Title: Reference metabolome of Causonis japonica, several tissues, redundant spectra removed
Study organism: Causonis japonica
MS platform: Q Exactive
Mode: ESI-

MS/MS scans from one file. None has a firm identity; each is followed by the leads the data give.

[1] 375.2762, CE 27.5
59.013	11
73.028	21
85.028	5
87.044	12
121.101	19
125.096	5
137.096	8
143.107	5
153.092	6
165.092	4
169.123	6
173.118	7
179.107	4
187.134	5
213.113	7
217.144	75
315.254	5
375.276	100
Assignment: Tentative formulas, best first: C20H39O6- (score 0.42, explains 22%).

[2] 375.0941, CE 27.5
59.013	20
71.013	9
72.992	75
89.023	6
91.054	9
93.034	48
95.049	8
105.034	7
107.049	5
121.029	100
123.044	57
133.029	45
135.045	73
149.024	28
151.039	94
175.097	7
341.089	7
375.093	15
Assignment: C15H19O11-; most likely C15H20O11 as [M-H]-. No structure assigned.

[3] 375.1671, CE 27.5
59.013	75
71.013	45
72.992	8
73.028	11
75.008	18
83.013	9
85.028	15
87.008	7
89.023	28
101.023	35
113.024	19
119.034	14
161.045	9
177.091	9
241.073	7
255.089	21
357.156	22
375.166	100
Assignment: Tentative formulas, best first: C18H23N4O5- (score 0.69, explains 90%). The first would be C18H24N4O5 as [M-H]-. Under C18H23N4O5-: fragments: 255.089 C13H11N4O2-, 241.073 C12H9N4O2-, 161.045 C6H9O5-, 119.034 C4H7O4-.

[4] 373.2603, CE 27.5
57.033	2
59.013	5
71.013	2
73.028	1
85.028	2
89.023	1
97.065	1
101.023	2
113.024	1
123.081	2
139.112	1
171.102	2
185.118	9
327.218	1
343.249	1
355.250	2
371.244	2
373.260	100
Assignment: Precursor loses H2O to 355.250, CH2O to 343.249, C2H6O to 327.218. Tentative formulas, best first: C21H33N4O2- (score 0.08, explains 80%).

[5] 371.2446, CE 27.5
59.013	58
71.049	4
141.128	17
211.206	5
223.207	21	C15H27O- loss of C5H8O5
239.202	21	C15H27O2- loss of C5H8O4
267.197	25	C16H27O3- loss of C4H8O3
285.208	100	C16H29O4- loss of C4H6O2
286.211	10
327.218	17	C18H31O5- loss of C2H4O
329.234	31	C18H33O5- loss of C2H2O
330.237	3
371.244	25	C20H35O6- (precursor)
Assignment: Ion formula probably C20H35O6-.

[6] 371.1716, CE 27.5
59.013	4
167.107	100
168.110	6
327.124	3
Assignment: Tentative formulas, best first: C19H23N4O4- (score 0.08, explains 91%).

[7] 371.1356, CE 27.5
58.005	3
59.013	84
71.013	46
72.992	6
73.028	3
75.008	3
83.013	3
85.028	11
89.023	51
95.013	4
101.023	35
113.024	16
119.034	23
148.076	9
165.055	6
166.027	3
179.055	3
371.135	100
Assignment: Tentative formulas, best first: C18H19N4O5- (score 0.13, explains 96%).

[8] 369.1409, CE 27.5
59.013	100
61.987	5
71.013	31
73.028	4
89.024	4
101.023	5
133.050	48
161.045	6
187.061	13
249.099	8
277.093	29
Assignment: Tentative formulas, best first: C15H21N4O7- (score 0.13, explains 89%).

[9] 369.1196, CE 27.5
59.013	100
71.049	14
72.992	25
75.008	27
99.044	13	C5H7O2-
107.086	31
109.034	7
151.076	32	C9H11O2-
175.113	19	C12H15O- loss of C5H6O8
177.128	15	C12H17O- loss of C5H4O8
180.969	7
221.118	72	C13H17O3- loss of C4H4O6
239.129	37	C13H19O4- loss of C4H2O5
265.109	9	C14H17O5- loss of C3H4O4
283.118	38	C14H19O6- loss of C3H2O3
325.130	16	C16H21O7- loss of CO2
Assignment: C17H21O9-; most likely C17H22O9 as [M-H]-. No structure assigned.

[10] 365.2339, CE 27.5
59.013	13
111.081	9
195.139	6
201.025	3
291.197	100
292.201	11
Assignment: Tentative formulas, best first: C21H33O5- (score 0.60, explains 41%). The first would be C21H34O5 as [M-H]-. Under C21H33O5-: fragment formulas: 291.197 C18H27O3-, 195.139 C12H19O2-.

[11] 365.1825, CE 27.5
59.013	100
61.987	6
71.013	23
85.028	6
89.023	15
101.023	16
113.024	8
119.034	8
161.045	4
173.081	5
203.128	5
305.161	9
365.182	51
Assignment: Tentative formulas, best first: C17H25N4O5- (score 0.15, explains 90%).

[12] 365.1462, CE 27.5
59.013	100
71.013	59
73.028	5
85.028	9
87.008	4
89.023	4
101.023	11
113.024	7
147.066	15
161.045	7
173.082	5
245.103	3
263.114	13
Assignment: Tentative formulas, best first: C16H21N4O6- (score 0.18, explains 89%).

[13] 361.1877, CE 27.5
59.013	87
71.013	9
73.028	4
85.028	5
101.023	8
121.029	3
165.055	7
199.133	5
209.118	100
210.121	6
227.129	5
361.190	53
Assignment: Tentative formulas, best first: C18H25N4O4- (score 0.41, explains 93%).

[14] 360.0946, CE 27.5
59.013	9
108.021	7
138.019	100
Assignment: Fragments with one fitting formula: 108.021 C4H2N3O-. Tentative formulas, best first: C15H14N5O6- (score 0.22, explains 86%).

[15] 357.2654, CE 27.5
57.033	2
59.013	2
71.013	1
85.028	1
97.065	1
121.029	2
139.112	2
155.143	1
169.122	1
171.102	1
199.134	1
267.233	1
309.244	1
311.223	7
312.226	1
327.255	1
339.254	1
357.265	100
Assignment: C20H37O5-; most likely C20H38O5 as [M-H]-. No structure assigned.

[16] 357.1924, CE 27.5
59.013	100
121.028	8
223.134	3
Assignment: Tentative formulas, best first: C19H25N4O3- (score 0.12, explains 88%).

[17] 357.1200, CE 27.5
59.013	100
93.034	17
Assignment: C16H21O9-; most likely C16H22O9 as [M-H]-. No structure assigned.

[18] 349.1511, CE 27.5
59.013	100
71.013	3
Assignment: Tentative formulas, best first: C16H21N4O5- (score 0.16, explains 100%).

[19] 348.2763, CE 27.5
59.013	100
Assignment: Not annotated.

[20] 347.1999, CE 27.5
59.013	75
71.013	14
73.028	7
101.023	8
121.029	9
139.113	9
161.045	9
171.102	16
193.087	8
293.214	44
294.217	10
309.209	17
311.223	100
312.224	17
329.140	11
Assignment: Ion formula C18H32ClO4-; adduct and structure open.

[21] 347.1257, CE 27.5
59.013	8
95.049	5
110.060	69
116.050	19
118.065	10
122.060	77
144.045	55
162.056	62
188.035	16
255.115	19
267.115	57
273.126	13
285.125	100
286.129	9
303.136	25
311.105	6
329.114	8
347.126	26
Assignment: Precursor loses CO2 to 303.136, C2H2O3 to 273.126.

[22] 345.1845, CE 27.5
59.013	28
70.089	35
125.098	8	C8H13O-
171.102	32	C9H15O3- loss of C9H15ClO
186.954	8
248.961	12
288.327	9
290.972	23
291.197	67	C18H27O3- loss of H3ClO
306.280	8
309.207	100	C18H29O4- loss of HCl
Assignment: C18H30ClO4-; most likely C18H30O4 as [M+Cl]-. No structure assigned. Likely class: Fatty Acyls.

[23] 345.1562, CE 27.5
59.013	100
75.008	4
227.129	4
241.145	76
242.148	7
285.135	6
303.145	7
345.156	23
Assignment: Tentative formulas, best first: C17H21N4O4- (score 0.09, explains 70%).

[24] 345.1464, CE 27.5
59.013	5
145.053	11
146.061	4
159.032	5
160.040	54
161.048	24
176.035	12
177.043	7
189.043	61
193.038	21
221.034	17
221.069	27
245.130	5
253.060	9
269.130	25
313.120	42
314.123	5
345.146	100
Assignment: Precursor loses CH4O to 313.120. Fragments with one fitting formula: 145.053 C7H5N4-.

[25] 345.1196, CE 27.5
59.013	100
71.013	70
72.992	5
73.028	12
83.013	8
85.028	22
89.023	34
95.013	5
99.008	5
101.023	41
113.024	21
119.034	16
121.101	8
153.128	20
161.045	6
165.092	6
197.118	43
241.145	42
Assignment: Ion formula C15H21O9-; adduct and structure open.
